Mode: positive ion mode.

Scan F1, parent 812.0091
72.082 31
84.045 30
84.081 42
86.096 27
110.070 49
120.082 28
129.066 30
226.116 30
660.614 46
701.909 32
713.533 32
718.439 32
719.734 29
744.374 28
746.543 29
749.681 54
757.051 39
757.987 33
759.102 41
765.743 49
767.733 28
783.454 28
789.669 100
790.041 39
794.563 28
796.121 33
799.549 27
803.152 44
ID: No formula scored well. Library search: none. The spectrum may be mixed. Observed at 411 s. Collision energy 15.

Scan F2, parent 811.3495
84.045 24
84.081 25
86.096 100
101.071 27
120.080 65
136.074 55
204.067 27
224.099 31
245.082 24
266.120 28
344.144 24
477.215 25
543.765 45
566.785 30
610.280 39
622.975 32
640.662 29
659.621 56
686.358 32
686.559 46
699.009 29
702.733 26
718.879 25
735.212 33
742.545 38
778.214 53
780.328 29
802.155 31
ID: No formula scored well. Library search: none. The spectrum may be mixed. Observed at 420 s. Collision energy 15.

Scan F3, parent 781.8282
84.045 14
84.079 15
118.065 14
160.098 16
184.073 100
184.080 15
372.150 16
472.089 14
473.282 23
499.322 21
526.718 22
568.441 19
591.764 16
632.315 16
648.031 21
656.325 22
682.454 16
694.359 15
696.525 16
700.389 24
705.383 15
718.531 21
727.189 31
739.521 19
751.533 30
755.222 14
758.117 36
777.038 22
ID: No formula scored well. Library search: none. The spectrum may be mixed. Observed at 423 s. Collision energy 15.

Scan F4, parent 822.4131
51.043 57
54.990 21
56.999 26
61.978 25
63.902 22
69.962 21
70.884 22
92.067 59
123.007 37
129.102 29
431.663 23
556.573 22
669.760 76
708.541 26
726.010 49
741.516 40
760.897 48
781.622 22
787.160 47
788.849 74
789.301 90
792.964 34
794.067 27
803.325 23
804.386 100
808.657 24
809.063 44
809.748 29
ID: No formula scored well. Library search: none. The spectrum may be mixed. Observed at 434 s. Collision energy 15.

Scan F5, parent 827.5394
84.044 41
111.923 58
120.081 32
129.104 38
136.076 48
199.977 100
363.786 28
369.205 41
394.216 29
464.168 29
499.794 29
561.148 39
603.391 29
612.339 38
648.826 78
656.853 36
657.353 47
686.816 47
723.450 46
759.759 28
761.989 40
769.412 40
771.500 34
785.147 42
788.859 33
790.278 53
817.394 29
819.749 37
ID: No formula scored well. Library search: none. The spectrum may be mixed. Observed at 435 s. Collision energy 15.

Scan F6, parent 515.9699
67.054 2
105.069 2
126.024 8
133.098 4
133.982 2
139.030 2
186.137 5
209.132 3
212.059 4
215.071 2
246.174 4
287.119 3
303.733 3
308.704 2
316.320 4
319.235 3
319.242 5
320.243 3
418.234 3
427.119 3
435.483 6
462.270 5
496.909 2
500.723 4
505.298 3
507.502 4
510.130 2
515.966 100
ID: No formula scored well. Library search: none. The spectrum may be mixed. Observed at 456 s. Collision energy 15.

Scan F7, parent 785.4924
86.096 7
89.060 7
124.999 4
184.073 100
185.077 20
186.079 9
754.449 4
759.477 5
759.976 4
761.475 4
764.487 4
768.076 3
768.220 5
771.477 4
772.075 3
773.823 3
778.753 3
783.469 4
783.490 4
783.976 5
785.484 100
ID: Likely multiply charged ion. This ion alone may not settle the call. The spectrum may be mixed. Observed at 575 s. Collision energy 15.

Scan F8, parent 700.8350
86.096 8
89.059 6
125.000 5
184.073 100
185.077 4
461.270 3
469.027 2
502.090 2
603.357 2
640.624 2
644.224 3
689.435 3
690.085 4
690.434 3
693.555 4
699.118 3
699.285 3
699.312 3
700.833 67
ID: No formula scored well. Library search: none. The spectrum may be mixed. Observed at 576 s. Collision energy 15.

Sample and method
Acquired on: Waters SYNAPT G2-S
